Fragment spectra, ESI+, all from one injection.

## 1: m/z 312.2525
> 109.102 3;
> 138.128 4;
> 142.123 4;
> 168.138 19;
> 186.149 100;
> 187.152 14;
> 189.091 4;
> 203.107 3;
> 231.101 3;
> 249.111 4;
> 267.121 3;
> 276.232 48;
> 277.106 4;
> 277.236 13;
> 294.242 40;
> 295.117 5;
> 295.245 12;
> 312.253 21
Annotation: Unassigned. RT = 301 s

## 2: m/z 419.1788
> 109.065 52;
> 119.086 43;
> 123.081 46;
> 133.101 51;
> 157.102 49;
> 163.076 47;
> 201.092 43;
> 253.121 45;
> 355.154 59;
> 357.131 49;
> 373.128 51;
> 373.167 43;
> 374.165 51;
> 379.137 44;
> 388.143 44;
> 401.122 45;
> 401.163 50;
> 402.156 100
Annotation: Fragments with one fitting formula: 157.102 C12H13+, 133.101 C10H13+, 119.086 C9H11+. RT = 297 s

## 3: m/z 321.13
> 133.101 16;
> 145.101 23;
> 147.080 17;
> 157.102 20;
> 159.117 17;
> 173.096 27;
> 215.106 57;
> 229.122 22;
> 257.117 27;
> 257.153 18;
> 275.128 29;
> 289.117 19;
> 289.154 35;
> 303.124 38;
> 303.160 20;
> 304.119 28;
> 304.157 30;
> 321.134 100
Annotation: Fragments with one fitting formula: 159.117 C12H15+, 157.102 C12H13+, 145.101 C11H13+, 133.101 C10H13+. RT = 296 s

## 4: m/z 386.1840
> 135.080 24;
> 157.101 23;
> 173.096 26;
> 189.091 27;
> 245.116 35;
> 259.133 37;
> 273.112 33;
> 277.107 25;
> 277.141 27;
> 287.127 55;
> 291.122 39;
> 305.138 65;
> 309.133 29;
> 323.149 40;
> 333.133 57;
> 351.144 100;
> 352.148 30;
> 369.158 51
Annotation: Fragments with one fitting formula: 157.101 C12H13+. RT = 301 s

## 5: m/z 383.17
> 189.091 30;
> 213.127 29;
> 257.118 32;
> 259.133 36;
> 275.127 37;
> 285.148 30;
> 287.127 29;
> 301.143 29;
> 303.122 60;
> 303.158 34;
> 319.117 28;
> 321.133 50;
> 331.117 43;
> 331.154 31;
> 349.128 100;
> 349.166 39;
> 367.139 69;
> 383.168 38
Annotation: Unknown. RT = 294 s

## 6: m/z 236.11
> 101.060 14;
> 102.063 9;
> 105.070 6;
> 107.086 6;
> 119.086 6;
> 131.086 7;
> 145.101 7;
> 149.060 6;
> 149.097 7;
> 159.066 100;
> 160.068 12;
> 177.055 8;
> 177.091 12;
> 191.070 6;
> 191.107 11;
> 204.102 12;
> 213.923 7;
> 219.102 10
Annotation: Fragments with one fitting formula: 149.097 C10H13O+, 145.101 C11H13+, 131.086 C10H11+, 119.086 C9H11+, 107.086 C8H11+, 105.070 C8H9+. RT = 294 s

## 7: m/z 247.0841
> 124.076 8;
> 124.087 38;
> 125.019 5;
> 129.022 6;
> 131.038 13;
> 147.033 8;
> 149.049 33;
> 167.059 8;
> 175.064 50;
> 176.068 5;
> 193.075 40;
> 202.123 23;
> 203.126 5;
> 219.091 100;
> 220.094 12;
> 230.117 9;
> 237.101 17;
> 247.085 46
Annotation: Probably not a sample metabolite as such: calcium adduct ion, CaC9H19O5+. RT = 295 s

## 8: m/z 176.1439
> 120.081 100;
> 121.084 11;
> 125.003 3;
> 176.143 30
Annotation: Fragments with one fitting formula: 120.081 C8H10N+. RT = 299 s

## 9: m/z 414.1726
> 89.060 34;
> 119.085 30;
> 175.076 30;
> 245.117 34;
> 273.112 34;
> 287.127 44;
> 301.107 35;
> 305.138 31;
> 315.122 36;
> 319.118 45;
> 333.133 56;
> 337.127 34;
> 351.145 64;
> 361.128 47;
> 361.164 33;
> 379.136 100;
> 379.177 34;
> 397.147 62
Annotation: Reads as metal adduct ion. RT = 302 s

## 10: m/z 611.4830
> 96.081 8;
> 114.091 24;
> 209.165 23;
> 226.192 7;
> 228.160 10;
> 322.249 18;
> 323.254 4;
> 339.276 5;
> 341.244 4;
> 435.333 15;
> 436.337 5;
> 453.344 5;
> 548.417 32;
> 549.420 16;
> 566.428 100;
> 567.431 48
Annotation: Fragments with one fitting formula: 96.081 C6H10N+. RT = 295 s

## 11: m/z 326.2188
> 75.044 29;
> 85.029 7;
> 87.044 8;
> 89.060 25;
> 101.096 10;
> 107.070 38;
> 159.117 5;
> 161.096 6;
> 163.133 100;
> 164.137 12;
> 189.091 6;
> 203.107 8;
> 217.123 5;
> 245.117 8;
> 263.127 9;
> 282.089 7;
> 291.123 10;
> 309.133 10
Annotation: Fragments with one fitting formula: 163.133 C8H19O3+, 159.117 C12H15+, 107.070 C4H11O3+, 89.060 C4H9O2+, 87.044 C4H7O2+, 85.029 C4H5O2+, 75.044 C3H7O2+. RT = 302 s

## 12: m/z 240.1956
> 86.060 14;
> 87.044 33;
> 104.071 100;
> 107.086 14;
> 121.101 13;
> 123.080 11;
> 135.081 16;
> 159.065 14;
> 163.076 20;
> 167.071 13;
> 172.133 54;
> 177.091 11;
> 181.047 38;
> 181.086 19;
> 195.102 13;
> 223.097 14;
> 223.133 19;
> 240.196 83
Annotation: Fragments with one fitting formula: 121.101 C9H13+, 107.086 C8H11+, 104.071 C4H10NO2+, 87.044 C4H7O2+, 86.060 C4H8NO+. RT = 298 s

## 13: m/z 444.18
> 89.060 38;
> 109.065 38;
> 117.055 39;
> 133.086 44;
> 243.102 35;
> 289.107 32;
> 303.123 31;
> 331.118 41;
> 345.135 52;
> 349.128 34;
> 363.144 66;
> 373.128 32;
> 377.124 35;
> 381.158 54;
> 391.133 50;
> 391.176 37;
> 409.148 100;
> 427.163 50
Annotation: Fragments with one fitting formula: 117.055 C5H9O3+, 89.060 C4H9O2+. RT = 299 s

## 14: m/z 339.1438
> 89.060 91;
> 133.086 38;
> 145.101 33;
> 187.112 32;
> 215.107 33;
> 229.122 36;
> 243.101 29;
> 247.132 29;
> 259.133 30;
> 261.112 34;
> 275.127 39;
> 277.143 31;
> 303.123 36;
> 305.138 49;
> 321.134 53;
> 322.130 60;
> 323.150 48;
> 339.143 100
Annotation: Fragments with one fitting formula: 145.101 C11H13+, 89.060 C4H9O2+. RT = 294 s

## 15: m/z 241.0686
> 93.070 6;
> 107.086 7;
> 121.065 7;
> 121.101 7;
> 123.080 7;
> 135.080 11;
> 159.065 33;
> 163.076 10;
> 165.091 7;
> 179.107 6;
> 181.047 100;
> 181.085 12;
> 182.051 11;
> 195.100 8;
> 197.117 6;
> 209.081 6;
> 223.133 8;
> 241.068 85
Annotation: Not annotated. RT = 301 s

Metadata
Source given for the study: environmental samples
Mass spectrometer: Q Exactive
Preparation in this study: Seawater extracted on PPL solid-phase cartridges, eluted with methanol; LC-MS/MS in positive mode on a Q Exactive.
This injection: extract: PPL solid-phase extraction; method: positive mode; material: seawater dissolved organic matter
Study: Marine DOM Hawaii K-Bay Survey
